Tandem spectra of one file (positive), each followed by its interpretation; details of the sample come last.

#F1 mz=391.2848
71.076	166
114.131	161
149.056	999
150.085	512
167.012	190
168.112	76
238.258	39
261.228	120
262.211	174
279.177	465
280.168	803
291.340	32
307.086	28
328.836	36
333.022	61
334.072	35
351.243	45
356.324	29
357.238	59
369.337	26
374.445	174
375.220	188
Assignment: Best ion formula, uncertain: C24H39O4+. Some main peaks are unassigned, so the spectrum may be mixed. It comes off at 906 s.

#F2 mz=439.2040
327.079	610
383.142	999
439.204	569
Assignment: Ion C26H32O4P+, likely [M+H]+ of C26H31O4P; structure open. It comes off at 899 s.
Candidates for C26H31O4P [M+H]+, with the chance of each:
- bis(4-tert-butylphenyl) phenyl phosphate, CC(C)(C)c1ccc(OP(=O)(Oc2ccccc2)Oc2ccc(C(C)(C)C)cc2)cc1, p=30%
- bis(2-tert-butylphenyl) phenyl phosphate, CC(C)(C)c1ccccc1OP(=O)(Oc1ccccc1)Oc1ccccc1C(C)(C)C, p=12%
- (2,4-ditert-butylphenyl) diphenyl phosphate, CC(C)(C)c1ccc(OP(=O)(Oc2ccccc2)Oc2ccccc2)c(C(C)(C)C)c1, p=3%
- none of these, p=55%
Annotated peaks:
- 439.204: C26H32O4P+ precursor
- 383.142: C22H24O4P+ (C4H8 lost)
- 327.079: C18H16O4P+

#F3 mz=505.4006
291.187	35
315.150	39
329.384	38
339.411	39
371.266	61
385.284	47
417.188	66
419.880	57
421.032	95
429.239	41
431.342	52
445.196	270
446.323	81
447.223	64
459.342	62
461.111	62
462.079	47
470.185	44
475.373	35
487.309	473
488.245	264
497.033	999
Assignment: Best ion formula, uncertain: C30H53N2O4+. A better scan would help confirm this. Some main peaks are unassigned, so the spectrum may be mixed. It comes off at 1002 s.

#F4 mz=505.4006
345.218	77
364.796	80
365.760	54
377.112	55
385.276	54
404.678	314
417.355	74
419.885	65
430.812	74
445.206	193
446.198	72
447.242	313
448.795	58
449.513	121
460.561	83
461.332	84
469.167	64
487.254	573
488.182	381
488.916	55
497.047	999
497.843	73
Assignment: Best ion formula, uncertain: C30H53N2O4+. A better scan would help confirm this. It comes off at 1051 s.

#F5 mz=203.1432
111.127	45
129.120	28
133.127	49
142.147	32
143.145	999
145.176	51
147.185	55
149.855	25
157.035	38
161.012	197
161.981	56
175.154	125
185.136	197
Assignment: Best ion formula, uncertain: C14H19O+. A better scan would help confirm this. Some main peaks are unassigned, so the spectrum may be mixed. It comes off at 864 s.

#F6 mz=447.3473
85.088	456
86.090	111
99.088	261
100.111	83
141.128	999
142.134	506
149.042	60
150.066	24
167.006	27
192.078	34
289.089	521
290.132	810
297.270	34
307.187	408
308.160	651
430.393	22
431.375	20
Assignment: Best ion formula, uncertain: C28H47O4+. Some main peaks are unassigned, so the spectrum may be mixed. It comes off at 895 s.

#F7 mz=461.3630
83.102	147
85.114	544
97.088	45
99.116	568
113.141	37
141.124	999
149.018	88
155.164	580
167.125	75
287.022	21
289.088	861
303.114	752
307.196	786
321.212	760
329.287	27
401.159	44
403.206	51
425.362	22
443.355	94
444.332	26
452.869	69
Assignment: Best ion formula, uncertain: C29H49O4+. A better scan would help confirm this. Some main peaks are unassigned, so the spectrum may be mixed. It comes off at 944 s.

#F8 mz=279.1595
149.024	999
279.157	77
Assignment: Tentatively Dibutyl phthalate, CCCCOC(=O)c1ccccc1C(=O)OCCCC or a related isomer (C16H22O4, [M+H]+). Class: Benzene and substituted derivatives. It comes off at 1012 s.
Candidates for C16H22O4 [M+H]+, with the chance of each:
- Dibutyl phthalate, CCCCOC(=O)c1ccccc1C(=O)OCCCC, p=52%
- Diisobutyl phthalate, CC(C)COC(=O)c1ccccc1C(=O)OCC(C)C, p=7%
- MEHP, CCCCC(CC)COC(=O)c1ccccc1C(=O)O, p=5%
- none of these, p=36%
Annotated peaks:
- 279.157: C16H23O4+ precursor
- 149.024: C8H5O3+

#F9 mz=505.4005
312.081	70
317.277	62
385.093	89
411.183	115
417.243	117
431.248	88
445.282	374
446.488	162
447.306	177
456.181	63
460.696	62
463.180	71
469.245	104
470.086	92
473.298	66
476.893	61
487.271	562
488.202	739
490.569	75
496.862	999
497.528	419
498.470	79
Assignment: Best ion formula, uncertain: C30H53N2O4+. A better scan would help confirm this. Some main peaks are unassigned, so the spectrum may be mixed. It comes off at 895 s.

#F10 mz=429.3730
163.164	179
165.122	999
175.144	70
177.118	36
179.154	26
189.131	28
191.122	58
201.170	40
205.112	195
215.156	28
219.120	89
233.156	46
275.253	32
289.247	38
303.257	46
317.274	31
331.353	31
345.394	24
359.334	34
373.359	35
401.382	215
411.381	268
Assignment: Best ion formula, uncertain: C29H49O2+. A better scan would help confirm this. Some main peaks are unassigned, so the spectrum may be mixed. It comes off at 944 s.

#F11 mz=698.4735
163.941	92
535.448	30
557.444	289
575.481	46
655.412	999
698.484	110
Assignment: Composition C36H70NNaO8P+; not identified further. A better scan would help confirm this. It comes off at 1073 s.

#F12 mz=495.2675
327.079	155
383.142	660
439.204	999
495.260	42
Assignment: Tentatively tris(4-tert-butylphenyl) phosphate, CC(C)(C)c1ccc(OP(=O)(Oc2ccc(C(C)(C)C)cc2)Oc2ccc(C(C)(C)C)cc2)cc1 (C30H39O4P, [M+H]+). Class: Organic phosphoric acids and derivatives. It comes off at 900 s.
Candidates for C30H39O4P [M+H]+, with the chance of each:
- tris(4-tert-butylphenyl) phosphate, CC(C)(C)c1ccc(OP(=O)(Oc2ccc(C(C)(C)C)cc2)Oc2ccc(C(C)(C)C)cc2)cc1, p=53%
- Tris(tert-butylphenyl) phosphate, CC(C)(C)c1ccccc1OP(=O)(Oc1ccccc1C(C)(C)C)Oc1ccccc1C(C)(C)C, p=9%
- tris[4-(2-methylpropyl)phenyl] phosphate, CC(C)Cc1ccc(OP(=O)(Oc2ccc(CC(C)C)cc2)Oc2ccc(CC(C)C)cc2)cc1, p=6%
- none of these, p=32%
Annotated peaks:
- 439.204: C26H32O4P+ (C4H8 lost)
- 383.142: C22H24O4P+
- 327.079: C18H16O4P+

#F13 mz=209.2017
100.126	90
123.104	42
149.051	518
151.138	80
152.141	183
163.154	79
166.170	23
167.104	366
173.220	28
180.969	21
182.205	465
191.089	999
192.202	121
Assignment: Composition C13H25N2+; not identified further. A better scan would help confirm this. Some main peaks are unassigned, so the spectrum may be mixed. It comes off at 1022 s.

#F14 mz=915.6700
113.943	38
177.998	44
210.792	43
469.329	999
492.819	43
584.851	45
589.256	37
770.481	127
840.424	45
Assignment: Best ion formula, uncertain: C56H92NaO8+. It comes off at 926 s.
Annotated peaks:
- 469.329: C28H46NaO4+

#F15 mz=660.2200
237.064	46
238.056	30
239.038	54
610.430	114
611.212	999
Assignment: Ranked ion formulas (unconfirmed): C34H34N3O11+, score 0.11. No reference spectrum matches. It comes off at 995 s.

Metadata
Source: Homo sapiens
Instrument: LTQ Velos ETD
Study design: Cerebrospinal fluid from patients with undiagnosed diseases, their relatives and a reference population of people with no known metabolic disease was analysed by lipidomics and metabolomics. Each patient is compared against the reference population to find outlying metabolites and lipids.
Method: LC-MS/MS lipidomics, positive mode
Material: cerebrospinal fluid
Clinical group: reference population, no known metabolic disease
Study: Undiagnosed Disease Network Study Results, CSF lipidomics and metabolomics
